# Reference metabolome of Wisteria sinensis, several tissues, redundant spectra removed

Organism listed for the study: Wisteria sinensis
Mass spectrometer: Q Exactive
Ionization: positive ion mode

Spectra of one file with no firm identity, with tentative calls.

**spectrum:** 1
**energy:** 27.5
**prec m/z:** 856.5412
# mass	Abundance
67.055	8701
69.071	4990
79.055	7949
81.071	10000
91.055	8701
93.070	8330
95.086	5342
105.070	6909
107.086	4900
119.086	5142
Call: By mass alone: 119.086 C9H11+, 107.086 C8H11+, 105.070 C8H9+, 95.086 C7H11+, 93.070 C7H9+, 91.055 C7H7+. Commonly read as 91.055 (benzyl or tropylium), though other structures fit.

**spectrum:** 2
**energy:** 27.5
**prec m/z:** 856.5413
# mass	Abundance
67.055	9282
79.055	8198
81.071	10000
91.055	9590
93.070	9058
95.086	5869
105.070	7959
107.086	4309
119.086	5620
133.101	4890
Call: By mass alone: 133.101 C10H13+, 119.086 C9H11+, 107.086 C8H11+, 105.070 C8H9+, 95.086 C7H11+, 93.070 C7H9+, 91.055 C7H7+. Commonly read as 91.055 (benzyl or tropylium), though other structures fit.

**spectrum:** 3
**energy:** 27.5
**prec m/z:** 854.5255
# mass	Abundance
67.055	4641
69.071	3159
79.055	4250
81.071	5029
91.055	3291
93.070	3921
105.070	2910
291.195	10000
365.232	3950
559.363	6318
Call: By mass alone: 105.070 C8H9+, 93.070 C7H9+, 91.055 C7H7+. Commonly read as 91.055 (benzyl or tropylium), though other structures fit.

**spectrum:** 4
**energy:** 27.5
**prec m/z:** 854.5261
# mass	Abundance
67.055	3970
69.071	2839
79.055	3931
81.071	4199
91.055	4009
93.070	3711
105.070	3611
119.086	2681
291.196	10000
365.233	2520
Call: By mass alone: 119.086 C9H11+, 105.070 C8H9+, 93.070 C7H9+, 91.055 C7H7+. Commonly read as 91.055 (benzyl or tropylium), though other structures fit.

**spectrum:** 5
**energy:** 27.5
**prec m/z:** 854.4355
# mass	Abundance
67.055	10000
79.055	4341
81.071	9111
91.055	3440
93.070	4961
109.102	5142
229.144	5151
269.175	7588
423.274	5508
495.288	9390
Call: By mass alone: 109.102 C8H13+, 93.070 C7H9+, 91.055 C7H7+. Commonly read as 91.055 (benzyl or tropylium), though other structures fit.

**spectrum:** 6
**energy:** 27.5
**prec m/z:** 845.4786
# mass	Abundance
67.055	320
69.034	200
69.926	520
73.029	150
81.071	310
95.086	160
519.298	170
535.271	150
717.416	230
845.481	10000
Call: By mass alone: 95.086 C7H11+, 73.029 C3H5O2+.

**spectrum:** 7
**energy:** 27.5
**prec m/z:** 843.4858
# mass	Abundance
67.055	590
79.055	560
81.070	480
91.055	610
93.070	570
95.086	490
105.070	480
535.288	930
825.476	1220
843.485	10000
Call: Mass differences fit H2O to 825.476. By mass alone: 105.070 C8H9+, 95.086 C7H11+, 93.070 C7H9+, 91.055 C7H7+, 81.070 C6H9+. Commonly read as 91.055 (benzyl or tropylium), though other structures fit.

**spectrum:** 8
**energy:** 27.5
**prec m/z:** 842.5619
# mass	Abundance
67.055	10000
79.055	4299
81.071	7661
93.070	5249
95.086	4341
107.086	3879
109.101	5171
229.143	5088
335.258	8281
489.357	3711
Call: By mass alone: 109.101 C8H13+, 107.086 C8H11+, 95.086 C7H11+, 93.070 C7H9+.

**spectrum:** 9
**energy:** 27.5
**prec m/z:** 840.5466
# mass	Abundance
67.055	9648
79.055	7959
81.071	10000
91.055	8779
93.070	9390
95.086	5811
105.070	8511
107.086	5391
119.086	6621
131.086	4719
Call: By mass alone: 131.086 C10H11+, 119.086 C9H11+, 107.086 C8H11+, 105.070 C8H9+, 95.086 C7H11+, 93.070 C7H9+, 91.055 C7H7+. Commonly read as 91.055 (benzyl or tropylium), though other structures fit.

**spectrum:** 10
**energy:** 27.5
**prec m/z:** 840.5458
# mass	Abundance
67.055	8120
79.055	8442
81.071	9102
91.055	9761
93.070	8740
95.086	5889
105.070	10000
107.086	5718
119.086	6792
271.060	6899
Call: By mass alone: 119.086 C9H11+, 107.086 C8H11+, 105.070 C8H9+, 95.086 C7H11+, 93.070 C7H9+, 91.055 C7H7+. Commonly read as 91.055 (benzyl or tropylium), though other structures fit.

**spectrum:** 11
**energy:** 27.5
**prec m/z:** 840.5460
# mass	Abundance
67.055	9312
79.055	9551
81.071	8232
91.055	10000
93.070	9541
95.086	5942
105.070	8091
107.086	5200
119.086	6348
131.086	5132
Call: By mass alone: 131.086 C10H11+, 119.086 C9H11+, 107.086 C8H11+, 105.070 C8H9+, 95.086 C7H11+, 93.070 C7H9+, 91.055 C7H7+. Commonly read as 91.055 (benzyl or tropylium), though other structures fit.

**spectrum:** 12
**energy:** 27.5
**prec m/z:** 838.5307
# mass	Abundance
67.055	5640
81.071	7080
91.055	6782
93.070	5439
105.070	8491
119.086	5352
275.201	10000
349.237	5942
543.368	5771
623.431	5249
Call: Best ion formula, uncertain: C45H76NO13+.
Peaks:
- 67.055 = C5H7+
- 81.071 = C6H9+
- 91.055 = C7H7+
- 93.070 = C7H9+
- 105.070 = C8H9+
- 119.086 = C9H11+
- 275.201 = C18H27O2+
- 349.237 = C21H33O4+
- 543.368 = C33H51O6+

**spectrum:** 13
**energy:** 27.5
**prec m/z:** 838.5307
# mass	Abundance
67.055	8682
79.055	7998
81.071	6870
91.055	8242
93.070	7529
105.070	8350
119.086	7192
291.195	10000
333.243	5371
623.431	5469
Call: Best ion formula, uncertain: C45H76NO13+.
Peaks:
- 67.055 = C5H7+
- 79.055 = C6H7+
- 81.071 = C6H9+
- 91.055 = C7H7+
- 93.070 = C7H9+
- 105.070 = C8H9+
- 119.086 = C9H11+
- 291.195 = C18H27O3+
- 333.243 = C21H33O3+

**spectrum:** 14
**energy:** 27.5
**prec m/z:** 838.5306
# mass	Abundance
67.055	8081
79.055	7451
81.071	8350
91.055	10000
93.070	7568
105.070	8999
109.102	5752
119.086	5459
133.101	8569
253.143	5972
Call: Best ion formula, uncertain: C45H76NO13+.
Peaks:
- 67.055 = C5H7+
- 79.055 = C6H7+
- 81.071 = C6H9+
- 91.055 = C7H7+
- 93.070 = C7H9+
- 105.070 = C8H9+
- 109.102 = C8H13+
- 119.086 = C9H11+
- 133.101 = C10H13+
- 253.143 = C14H21O4+

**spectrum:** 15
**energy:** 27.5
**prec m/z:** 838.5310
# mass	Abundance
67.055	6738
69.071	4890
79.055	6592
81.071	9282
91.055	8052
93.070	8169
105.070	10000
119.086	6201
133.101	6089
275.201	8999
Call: Best ion formula, uncertain: C45H76NO13+.
Peaks:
- 67.055 = C5H7+
- 69.071 = C5H9+
- 79.055 = C6H7+
- 81.071 = C6H9+
- 91.055 = C7H7+
- 93.070 = C7H9+
- 105.070 = C8H9+
- 119.086 = C9H11+
- 133.101 = C10H13+
- 275.201 = C18H27O2+

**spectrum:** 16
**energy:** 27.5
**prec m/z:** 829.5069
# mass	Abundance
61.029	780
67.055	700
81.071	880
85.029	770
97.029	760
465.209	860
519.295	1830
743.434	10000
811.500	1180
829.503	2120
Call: No confident match or formula.

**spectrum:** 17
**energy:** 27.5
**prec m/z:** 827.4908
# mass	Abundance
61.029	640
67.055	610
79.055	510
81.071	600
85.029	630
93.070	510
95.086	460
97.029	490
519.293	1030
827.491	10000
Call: Likely formula C45H72O12 ([M+Na]+, ion C45H72NaO12+).
Peaks:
- 61.029 = C2H5O2+
- 67.055 = C5H7+
- 79.055 = C6H7+
- 81.071 = C6H9+
- 85.029 = C4H5O2+
- 93.070 = C7H9+
- 95.086 = C7H11+
- 97.029 = C5H5O2+
- 519.293 = C27H44NaO8+
- 827.491 = C45H72NaO12+ precursor

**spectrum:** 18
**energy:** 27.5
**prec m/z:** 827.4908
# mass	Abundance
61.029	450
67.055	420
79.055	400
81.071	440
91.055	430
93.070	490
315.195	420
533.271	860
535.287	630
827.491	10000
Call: Likely formula C45H72O12 ([M+Na]+, ion C45H72NaO12+).
Peaks:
- 61.029 = C2H5O2+
- 67.055 = C5H7+
- 79.055 = C6H7+
- 81.071 = C6H9+
- 91.055 = C7H7+
- 93.070 = C7H9+
- 315.195 = C20H27O3+
- 533.271 = C27H42NaO9+
- 535.287 = C27H44NaO9+
- 827.491 = C45H72NaO12+ precursor

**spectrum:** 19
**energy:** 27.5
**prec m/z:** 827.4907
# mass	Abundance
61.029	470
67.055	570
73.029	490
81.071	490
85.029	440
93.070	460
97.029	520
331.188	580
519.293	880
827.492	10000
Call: By mass alone: 97.029 C5H5O2+, 93.070 C7H9+, 85.029 C4H5O2+.

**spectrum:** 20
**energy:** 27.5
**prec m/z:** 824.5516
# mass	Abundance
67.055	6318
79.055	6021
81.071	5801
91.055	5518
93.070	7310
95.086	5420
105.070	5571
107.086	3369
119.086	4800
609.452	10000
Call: Best ion formula, uncertain: C45H78NO12+.
Peaks:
- 67.055 = C5H7+
- 79.055 = C6H7+
- 81.071 = C6H9+
- 91.055 = C7H7+
- 93.070 = C7H9+
- 95.086 = C7H11+
- 105.070 = C8H9+
- 107.086 = C8H11+
- 119.086 = C9H11+

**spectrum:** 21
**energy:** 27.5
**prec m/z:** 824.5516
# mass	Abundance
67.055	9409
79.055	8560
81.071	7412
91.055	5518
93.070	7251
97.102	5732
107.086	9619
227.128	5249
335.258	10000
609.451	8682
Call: By mass alone: 107.086 C8H11+, 97.102 C7H13+, 93.070 C7H9+, 91.055 C7H7+. Commonly read as 91.055 (benzyl or tropylium), though other structures fit.

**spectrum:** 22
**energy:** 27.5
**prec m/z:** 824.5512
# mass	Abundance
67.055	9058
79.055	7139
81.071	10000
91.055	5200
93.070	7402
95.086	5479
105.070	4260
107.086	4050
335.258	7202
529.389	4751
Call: By mass alone: 107.086 C8H11+, 105.070 C8H9+, 95.086 C7H11+, 93.070 C7H9+, 91.055 C7H7+. Commonly read as 91.055 (benzyl or tropylium), though other structures fit.

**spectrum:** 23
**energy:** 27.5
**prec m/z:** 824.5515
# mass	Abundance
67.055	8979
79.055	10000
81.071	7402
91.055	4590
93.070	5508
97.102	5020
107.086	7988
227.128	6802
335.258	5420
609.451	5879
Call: By mass alone: 107.086 C8H11+, 97.102 C7H13+, 93.070 C7H9+, 91.055 C7H7+. Commonly read as 91.055 (benzyl or tropylium), though other structures fit.

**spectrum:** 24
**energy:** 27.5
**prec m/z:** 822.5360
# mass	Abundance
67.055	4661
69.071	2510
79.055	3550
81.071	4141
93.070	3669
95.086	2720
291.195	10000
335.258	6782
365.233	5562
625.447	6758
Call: Likely formula C45H72O12 ([M+NH4]+, ion C45H76NO12+).
Peaks:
- 67.055 = C5H7+
- 69.071 = C5H9+
- 79.055 = C6H7+
- 81.071 = C6H9+
- 93.070 = C7H9+
- 95.086 = C7H11+
- 291.195 = C18H27O3+
- 335.258 = C21H35O3+
- 365.233 = C21H33O5+
- 625.447 = C39H61O6+ (C6H15NO6 lost)

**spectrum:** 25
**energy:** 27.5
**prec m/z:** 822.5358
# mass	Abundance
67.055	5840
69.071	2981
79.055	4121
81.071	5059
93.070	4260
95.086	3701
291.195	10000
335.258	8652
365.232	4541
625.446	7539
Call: Likely formula C45H72O12 ([M+NH4]+, ion C45H76NO12+).
Peaks:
- 67.055 = C5H7+
- 69.071 = C5H9+
- 79.055 = C6H7+
- 81.071 = C6H9+
- 93.070 = C7H9+
- 95.086 = C7H11+
- 291.195 = C18H27O3+
- 335.258 = C21H35O3+
- 365.232 = C21H33O5+
- 625.446 = C39H61O6+ (C6H15NO6 lost)

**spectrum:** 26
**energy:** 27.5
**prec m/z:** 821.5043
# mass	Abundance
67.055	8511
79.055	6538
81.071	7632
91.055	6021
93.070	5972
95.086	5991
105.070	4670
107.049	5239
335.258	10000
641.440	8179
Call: Mass differences fit C6H12O6 to 641.440. By mass alone: 107.049 C7H7O+, 105.070 C8H9+, 95.086 C7H11+, 93.070 C7H9+, 91.055 C7H7+. Commonly read as 91.055 (benzyl or tropylium), though other structures fit.

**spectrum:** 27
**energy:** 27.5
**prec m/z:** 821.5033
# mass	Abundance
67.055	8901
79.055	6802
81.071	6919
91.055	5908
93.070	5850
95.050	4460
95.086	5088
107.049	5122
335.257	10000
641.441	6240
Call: Mass differences fit C6H12O6 to 641.441. By mass alone: 107.049 C7H7O+, 95.086 C7H11+, 95.050 C6H7O+, 93.070 C7H9+, 91.055 C7H7+. Commonly read as 91.055 (benzyl or tropylium), though other structures fit.

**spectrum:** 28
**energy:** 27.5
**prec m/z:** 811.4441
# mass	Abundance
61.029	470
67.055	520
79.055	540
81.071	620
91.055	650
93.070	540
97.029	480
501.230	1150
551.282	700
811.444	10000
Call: Best ion formula, uncertain: C40H68NaO15+.
Peaks:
- 61.029 = C2H5O2+
- 67.055 = C5H7+
- 79.055 = C6H7+
- 81.071 = C6H9+
- 91.055 = C7H7+
- 93.070 = C7H9+
- 97.029 = C5H5O2+
- 501.230 = C22H38NaO11+
- 551.282 = C27H44NaO10+
- 811.444 = C40H68NaO15+ precursor

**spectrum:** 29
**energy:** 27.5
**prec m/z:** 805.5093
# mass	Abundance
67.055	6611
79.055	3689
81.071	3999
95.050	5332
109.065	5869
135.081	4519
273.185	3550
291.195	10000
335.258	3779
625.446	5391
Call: Best ion formula, uncertain: C45H73O12+.
Peaks:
- 67.055 = C5H7+
- 79.055 = C6H7+
- 81.071 = C6H9+
- 95.050 = C6H7O+
- 109.065 = C7H9O+
- 135.081 = C9H11O+
- 273.185 = C18H25O2+
- 291.195 = C18H27O3+
- 335.258 = C21H35O3+
- 625.446 = C39H61O6+ (C6H12O6 lost)

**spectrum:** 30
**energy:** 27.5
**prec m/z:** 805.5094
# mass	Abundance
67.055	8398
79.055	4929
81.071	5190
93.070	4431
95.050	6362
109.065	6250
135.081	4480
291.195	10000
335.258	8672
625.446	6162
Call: Best ion formula, uncertain: C45H73O12+.
Peaks:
- 67.055 = C5H7+
- 79.055 = C6H7+
- 81.071 = C6H9+
- 93.070 = C7H9+
- 95.050 = C6H7O+
- 109.065 = C7H9O+
- 135.081 = C9H11O+
- 291.195 = C18H27O3+
- 335.258 = C21H35O3+
- 625.446 = C39H61O6+ (C6H12O6 lost)

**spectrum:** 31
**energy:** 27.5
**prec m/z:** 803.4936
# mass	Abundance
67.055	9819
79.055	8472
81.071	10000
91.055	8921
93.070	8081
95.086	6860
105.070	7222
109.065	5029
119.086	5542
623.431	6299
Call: Mass differences fit C6H12O6 to 623.431. By mass alone: 119.086 C9H11+, 109.065 C7H9O+, 105.070 C8H9+, 95.086 C7H11+, 93.070 C7H9+, 91.055 C7H7+. Commonly read as 91.055 (benzyl or tropylium), though other structures fit.

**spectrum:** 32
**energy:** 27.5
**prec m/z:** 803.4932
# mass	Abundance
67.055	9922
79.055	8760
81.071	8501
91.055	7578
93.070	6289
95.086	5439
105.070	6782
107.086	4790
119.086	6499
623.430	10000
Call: Mass differences fit C6H12O6 to 623.430. By mass alone: 119.086 C9H11+, 107.086 C8H11+, 105.070 C8H9+, 95.086 C7H11+, 93.070 C7H9+.

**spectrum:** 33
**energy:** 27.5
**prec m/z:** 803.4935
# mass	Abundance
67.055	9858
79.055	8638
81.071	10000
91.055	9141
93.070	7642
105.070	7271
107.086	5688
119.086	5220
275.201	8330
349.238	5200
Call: By mass alone: 119.086 C9H11+, 107.086 C8H11+, 105.070 C8H9+, 93.070 C7H9+, 91.055 C7H7+. Commonly read as 91.055 (benzyl or tropylium), though other structures fit.

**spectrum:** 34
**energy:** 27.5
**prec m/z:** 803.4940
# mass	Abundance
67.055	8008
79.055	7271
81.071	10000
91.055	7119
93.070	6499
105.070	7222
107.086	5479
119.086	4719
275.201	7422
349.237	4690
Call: By mass alone: 119.086 C9H11+, 107.086 C8H11+, 105.070 C8H9+, 93.070 C7H9+, 91.055 C7H7+. Commonly read as 91.055 (benzyl or tropylium), though other structures fit.
